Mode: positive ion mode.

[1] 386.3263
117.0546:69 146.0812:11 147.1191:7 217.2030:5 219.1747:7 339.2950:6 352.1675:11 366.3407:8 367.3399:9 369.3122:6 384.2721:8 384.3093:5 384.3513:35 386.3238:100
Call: Ion formula probably C22H44NO4+. RT = 7.9 min

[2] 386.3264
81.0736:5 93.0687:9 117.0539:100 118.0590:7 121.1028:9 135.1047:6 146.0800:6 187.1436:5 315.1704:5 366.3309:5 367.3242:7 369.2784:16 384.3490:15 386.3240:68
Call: Ion formula probably C22H44NO4+. RT = 8.0 min.
Fragment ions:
93.0687 C7H9+
117.0539 C5H9O3+
146.0800 C6H12NO3+
386.3240 C22H44NO4+ (precursor)

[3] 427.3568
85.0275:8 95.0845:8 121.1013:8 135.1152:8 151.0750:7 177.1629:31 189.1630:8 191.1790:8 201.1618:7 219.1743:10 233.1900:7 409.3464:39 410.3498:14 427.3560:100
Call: The ion is C29H47O2+. RT = 8.1 min

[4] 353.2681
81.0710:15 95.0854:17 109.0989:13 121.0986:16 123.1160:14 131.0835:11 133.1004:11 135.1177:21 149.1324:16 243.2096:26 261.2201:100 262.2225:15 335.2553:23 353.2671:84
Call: Tentatively the lipid MG 18:3 (C21H36O4, [M+H]+). RT = 8.1 min.
Fragment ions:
95.0854 C7H11+
123.1160 C9H15+
133.1004 C10H13+
149.1324 C11H17+
243.2096 C18H27+ (loss of C3H10O4)
261.2201 C18H29O+ (loss of C3H8O3)
335.2553 C21H35O3+ (loss of H2O)
353.2671 C21H37O4+ (precursor)

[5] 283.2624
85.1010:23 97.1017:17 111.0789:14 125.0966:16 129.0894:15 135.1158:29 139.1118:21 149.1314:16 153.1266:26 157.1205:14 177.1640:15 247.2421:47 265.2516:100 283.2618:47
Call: Tentatively the lipid FA 18:1 (C18H34O2, [M+H]+). A better scan would help confirm this. RT = 8.1 min.
Fragment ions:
85.1010 C6H13+ (loss of C12H22O2)
111.0789 C7H11O+ (loss of C11H24O)
135.1158 C10H15+ (loss of C8H20O2)
139.1118 C9H15O+ (loss of C9H20O)
149.1314 C11H17+ (loss of C7H18O2)
153.1266 C10H17O+ (loss of C8H18O)
265.2516 C18H33O+ (loss of H2O)
283.2618 C18H35O2+ (precursor)

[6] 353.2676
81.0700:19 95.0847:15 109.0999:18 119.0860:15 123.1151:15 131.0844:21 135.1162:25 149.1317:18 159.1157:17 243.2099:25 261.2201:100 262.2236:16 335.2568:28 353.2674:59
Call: Tentatively the lipid MG 18:3 (C21H36O4, [M+H]+). RT = 8.1 min.
Fragment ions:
81.0700 C6H9+
95.0847 C7H11+
109.0999 C8H13+
131.0844 C10H11+
135.1162 C10H15+
149.1317 C11H17+
159.1157 C12H15+ (loss of C9H22O4)
243.2099 C18H27+ (loss of C3H10O4)
261.2201 C18H29O+ (loss of C3H8O3)
335.2568 C21H35O3+ (loss of H2O)
353.2674 C21H37O4+ (precursor)

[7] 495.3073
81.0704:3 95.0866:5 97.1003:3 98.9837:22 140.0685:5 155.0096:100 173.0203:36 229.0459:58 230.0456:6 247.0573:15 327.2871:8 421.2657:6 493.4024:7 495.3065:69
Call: Probably LPG O-18:2, C24H47O8P, as [M+H]+. RT = 8.1 min.
Fragment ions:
98.9837 H4O4P+
155.0096 C3H8O5P+
173.0203 C3H10O6P+
229.0459 C6H14O7P+
247.0573 C6H16O8P+
327.2871 C20H39O3+ (loss of C4H9O5P)
495.3065 C24H48O8P+ (precursor)

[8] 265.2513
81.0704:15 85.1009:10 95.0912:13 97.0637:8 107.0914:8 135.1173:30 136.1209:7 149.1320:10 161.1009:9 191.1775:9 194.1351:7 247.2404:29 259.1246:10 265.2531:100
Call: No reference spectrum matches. No formula scored well. Losses from the precursor: H2O to 247.2404. Fragments with one fitting formula: 149.1320 C11H17+, 85.1009 C6H13+. RT = 8.1 min

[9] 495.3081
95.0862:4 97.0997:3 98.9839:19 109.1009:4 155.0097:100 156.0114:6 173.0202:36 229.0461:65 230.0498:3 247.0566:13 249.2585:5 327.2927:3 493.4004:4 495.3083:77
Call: Probably LPG O-18:2, C24H47O8P, as [M+H]+. RT = 8.1 min.
Fragment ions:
98.9839 H4O4P+
109.1009 C8H13+
155.0097 C3H8O5P+
173.0202 C3H10O6P+
229.0461 C6H14O7P+
247.0566 C6H16O8P+
495.3083 C24H48O8P+ (precursor)

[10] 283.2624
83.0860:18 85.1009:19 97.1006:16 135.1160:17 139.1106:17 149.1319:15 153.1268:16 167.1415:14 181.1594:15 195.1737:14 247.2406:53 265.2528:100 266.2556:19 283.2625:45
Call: The ion is C18H35O2+. RT = 8.1 min.
Fragment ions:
83.0860 C6H11+
85.1009 C6H13+ (loss of C12H22O2)
97.1006 C7H13+ (loss of C11H22O2)
135.1160 C10H15+ (loss of C8H20O2)
139.1106 C9H15O+ (loss of C9H20O)
149.1319 C11H17+ (loss of C7H18O2)
153.1268 C10H17O+ (loss of C8H18O)
167.1415 C11H19O+ (loss of C7H16O)
195.1737 C13H23O+ (loss of C5H12O)
247.2406 C18H31+ (loss of 2 H2O)
283.2625 C18H35O2+ (precursor)

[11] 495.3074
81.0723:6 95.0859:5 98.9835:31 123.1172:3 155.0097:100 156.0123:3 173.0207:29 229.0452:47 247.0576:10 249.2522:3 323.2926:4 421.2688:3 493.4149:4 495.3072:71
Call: Probably LPG O-18:2, C24H47O8P, as [M+H]+. RT = 8.2 min.
Fragment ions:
95.0859 C7H11+
98.9835 H4O4P+
155.0097 C3H8O5P+
173.0207 C3H10O6P+
229.0452 C6H14O7P+
247.0576 C6H16O8P+
495.3072 C24H48O8P+ (precursor)

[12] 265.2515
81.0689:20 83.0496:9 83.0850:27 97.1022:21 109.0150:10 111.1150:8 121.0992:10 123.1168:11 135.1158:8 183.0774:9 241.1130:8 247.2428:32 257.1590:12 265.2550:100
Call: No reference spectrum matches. No formula scored well. Fragments with one fitting formula: 135.1158 C10H15+, 123.1168 C9H15+, 83.0850 C6H11+, 81.0689 C6H9+. RT = 8.2 min

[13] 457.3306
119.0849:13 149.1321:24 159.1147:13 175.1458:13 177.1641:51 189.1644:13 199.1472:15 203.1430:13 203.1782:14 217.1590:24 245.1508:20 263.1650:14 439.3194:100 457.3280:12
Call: The ion is C29H45O4+. A better scan would help confirm this. RT = 8.2 min.
Fragment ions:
119.0849 C9H11+
149.1321 C11H17+
199.1472 C15H19+
203.1430 C14H19O+
203.1782 C15H23+
439.3194 C29H43O3+ (loss of H2O)
457.3280 C29H45O4+ (precursor)
Possible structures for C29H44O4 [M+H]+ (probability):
CC(C)=CCCC1=C2C(CC3(C)C2CC(O)C2C4(C)CCC(O)C(C)C4CCC23C)OC1=O, p=0.09
CC1C(O)CCC2(C)C1CCC1(C)C2C(=O)C=C2C3CC(C)(C(=O)O)CCC3(C)CCC21C, p=0.07
not listed, p=0.84

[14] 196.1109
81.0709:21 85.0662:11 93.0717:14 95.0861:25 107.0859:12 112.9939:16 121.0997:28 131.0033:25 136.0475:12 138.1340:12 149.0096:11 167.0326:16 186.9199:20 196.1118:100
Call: Ion formula probably C14H14N+. Possibly formed in the source. RT = 8.2 min

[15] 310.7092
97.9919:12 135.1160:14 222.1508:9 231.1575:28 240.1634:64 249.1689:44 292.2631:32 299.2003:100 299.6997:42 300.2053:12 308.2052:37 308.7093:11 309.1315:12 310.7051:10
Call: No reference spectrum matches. No formula scored well. RT = 8.2 min

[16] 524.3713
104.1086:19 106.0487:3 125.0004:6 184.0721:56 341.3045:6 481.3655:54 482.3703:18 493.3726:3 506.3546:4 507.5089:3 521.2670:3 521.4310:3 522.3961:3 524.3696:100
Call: The ion is C26H55NO7P+. RT = 8.3 min

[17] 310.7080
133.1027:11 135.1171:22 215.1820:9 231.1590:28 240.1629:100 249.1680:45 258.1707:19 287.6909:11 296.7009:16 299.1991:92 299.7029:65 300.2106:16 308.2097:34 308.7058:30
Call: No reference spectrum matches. No formula scored well. RT = 8.3 min

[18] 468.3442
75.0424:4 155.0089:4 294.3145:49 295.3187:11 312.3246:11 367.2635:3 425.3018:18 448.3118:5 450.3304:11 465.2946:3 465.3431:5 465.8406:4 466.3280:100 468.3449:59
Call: The ion is C23H51NO6P+. RT = 8.3 min

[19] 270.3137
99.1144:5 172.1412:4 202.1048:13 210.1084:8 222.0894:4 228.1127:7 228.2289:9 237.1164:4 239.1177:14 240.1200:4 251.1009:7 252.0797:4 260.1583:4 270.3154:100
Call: Ion formula probably C18H40N+. A better scan would help confirm this. RT = 8.3 min

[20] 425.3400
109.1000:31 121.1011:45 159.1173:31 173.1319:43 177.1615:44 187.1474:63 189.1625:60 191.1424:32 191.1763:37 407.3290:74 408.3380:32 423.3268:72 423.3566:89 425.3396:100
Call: Ion formula probably C29H45O2+. RT = 8.3 min

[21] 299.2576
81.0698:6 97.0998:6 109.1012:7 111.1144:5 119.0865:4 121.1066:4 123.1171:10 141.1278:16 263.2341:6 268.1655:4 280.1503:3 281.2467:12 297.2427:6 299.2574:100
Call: The ion is C18H35O3+. RT = 8.4 min

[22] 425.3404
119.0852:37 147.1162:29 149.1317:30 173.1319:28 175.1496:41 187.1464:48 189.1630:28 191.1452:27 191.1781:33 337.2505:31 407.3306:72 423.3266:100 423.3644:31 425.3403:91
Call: The ion is C29H45O2+. RT = 8.4 min

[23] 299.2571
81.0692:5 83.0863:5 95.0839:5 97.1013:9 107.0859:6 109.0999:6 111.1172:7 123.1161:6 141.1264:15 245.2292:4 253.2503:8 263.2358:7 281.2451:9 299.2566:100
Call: C18H35O3+; most likely C18H34O3 as [M+H]+. No structure assigned. RT = 8.4 min.
Fragment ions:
81.0692 C6H9+
97.1013 C7H13+
107.0859 C8H11+ (loss of C10H24O3)
109.0999 C8H13+ (loss of C10H22O3)
111.1172 C8H15+ (loss of C10H20O3)
123.1161 C9H15+ (loss of C9H20O3)
141.1264 C9H17O+ (loss of C9H18O2)
253.2503 C17H33O+ (loss of CH2O2)
263.2358 C18H31O+ (loss of 2 H2O)
281.2451 C18H33O2+ (loss of H2O)
299.2566 C18H35O3+ (precursor)
Possible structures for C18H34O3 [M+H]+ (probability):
10-Oxooctadecanoic acid, CCCCCCCCC(=O)CCCCCCCCC(=O)O, p=0.26
FA 18:1+1O, CCCCCCCCC1OC1CCCCCCCC(=O)O, p=0.05
not listed, p=0.69

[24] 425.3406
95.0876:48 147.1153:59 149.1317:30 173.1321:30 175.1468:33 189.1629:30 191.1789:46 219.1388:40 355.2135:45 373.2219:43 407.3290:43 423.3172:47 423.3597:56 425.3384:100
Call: The ion is C29H45O2+. RT = 8.4 min

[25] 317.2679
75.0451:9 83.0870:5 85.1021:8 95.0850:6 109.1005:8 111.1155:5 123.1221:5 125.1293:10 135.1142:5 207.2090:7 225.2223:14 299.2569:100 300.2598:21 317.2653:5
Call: Tentatively the lipid MG 15:0 (C18H36O4, [M+H]+). RT = 8.4 min.
Fragment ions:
95.0850 C7H11+
109.1005 C8H13+
111.1155 C8H15+
207.2090 C15H27+ (loss of C3H10O4)
299.2569 C18H35O3+ (loss of H2O)
317.2653 C18H37O4+ (precursor)

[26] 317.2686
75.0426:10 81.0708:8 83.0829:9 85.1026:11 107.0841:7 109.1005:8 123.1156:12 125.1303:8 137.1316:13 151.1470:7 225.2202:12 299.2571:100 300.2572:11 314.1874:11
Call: Tentatively the lipid MG 15:0 (C18H36O4, [M+H]+). RT = 8.4 min.
Fragment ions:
107.0841 C8H11+
109.1005 C8H13+
123.1156 C9H15+ (loss of C9H22O4)
137.1316 C10H17+ (loss of C8H20O4)
151.1470 C11H19+ (loss of C7H18O4)
225.2202 C15H29O+ (loss of C3H8O3)
299.2571 C18H35O3+ (loss of H2O)

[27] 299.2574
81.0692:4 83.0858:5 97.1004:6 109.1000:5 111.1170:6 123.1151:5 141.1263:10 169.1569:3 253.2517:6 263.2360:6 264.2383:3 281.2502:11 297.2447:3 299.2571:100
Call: The ion is C18H35O3+. RT = 8.4 min

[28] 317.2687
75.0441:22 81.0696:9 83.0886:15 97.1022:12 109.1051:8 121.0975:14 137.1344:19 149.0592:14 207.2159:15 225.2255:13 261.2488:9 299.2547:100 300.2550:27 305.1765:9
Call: The ion is C18H37O4+. RT = 8.4 min

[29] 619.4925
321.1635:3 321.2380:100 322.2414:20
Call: Ion formula probably C36H68NaO6+. RT = 8.4 min.
Fragment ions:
321.2380 C18H34NaO3+

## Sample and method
Sample origin: Mus musculus
Mass spectrometer: maXis
Preparation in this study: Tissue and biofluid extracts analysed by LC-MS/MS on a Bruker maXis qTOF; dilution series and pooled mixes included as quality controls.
Treatment: poly I:C, no Streptococcus
Material: feces
Dataset: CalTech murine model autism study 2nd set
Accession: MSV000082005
